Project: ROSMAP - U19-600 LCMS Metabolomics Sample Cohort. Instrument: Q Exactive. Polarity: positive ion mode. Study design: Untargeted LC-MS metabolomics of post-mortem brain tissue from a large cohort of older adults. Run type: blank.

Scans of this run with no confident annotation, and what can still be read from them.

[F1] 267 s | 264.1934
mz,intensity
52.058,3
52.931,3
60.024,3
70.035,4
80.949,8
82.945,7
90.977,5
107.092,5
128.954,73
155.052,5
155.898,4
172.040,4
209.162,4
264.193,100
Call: Reads as inorganic or metal-containing ion.

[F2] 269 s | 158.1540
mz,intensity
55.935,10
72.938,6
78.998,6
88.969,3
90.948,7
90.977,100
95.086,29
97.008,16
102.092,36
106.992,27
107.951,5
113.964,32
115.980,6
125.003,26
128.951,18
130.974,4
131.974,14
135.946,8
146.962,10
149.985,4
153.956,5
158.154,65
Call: The ion is C9H20NO+. A better scan would help confirm this. Much of the strong signal is not assigned to this ion.

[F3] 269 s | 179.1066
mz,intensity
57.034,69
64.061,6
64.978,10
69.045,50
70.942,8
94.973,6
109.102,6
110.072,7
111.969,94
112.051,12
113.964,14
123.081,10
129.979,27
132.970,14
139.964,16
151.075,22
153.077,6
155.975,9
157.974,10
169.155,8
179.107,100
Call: Ion formula probably C11H15O2+.
